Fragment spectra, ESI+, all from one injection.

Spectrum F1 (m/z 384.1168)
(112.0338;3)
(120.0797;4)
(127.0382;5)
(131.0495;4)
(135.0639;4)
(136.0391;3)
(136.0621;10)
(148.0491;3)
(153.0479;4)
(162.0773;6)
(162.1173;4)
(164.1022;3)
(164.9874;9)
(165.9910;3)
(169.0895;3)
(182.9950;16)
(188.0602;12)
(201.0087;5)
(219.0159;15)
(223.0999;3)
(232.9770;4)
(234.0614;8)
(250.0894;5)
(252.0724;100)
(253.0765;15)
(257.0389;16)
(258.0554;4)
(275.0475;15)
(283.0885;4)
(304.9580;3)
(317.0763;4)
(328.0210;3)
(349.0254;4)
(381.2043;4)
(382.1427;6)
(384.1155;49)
Tentatively S-N6-succinyladenosine, O=C(O)CC(Nc1ncnc2c1ncn2C1OC(CO)C(O)C1O)C(=O)O (C14H17N5O8, [M+H]+). Elutes at 1.3 min.
Chance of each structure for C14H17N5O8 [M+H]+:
0.60 S-N6-succinyladenosine, O=C(O)CC(Nc1ncnc2c1ncn2C1OC(CO)C(O)C1O)C(=O)O
0.40 something else
Peak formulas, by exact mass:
m/z 136.0621 C5H6N5+
m/z 384.1155 C14H18N5O8+ (precursor)

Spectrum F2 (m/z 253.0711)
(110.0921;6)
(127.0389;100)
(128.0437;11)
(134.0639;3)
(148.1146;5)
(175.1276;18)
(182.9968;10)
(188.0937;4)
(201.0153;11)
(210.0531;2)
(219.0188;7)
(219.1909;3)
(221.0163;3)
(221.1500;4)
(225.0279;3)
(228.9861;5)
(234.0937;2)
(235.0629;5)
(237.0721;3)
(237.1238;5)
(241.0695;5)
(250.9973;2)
Ion formula probably C12H13O6+. Elutes at 1.3 min.
Peak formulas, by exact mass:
m/z 127.0389 C6H7O3+

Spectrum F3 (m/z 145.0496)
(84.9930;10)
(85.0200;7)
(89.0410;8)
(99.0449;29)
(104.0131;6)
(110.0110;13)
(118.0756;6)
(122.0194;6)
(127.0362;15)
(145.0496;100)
The ion is C6H9O4+. Elutes at 1.3 min.

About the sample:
Organism or sample type: Mus musculus
MS platform: Bruker impact HD (Q-TOF)
Material: maternal liver
Time: embryonic day 17.5
Title: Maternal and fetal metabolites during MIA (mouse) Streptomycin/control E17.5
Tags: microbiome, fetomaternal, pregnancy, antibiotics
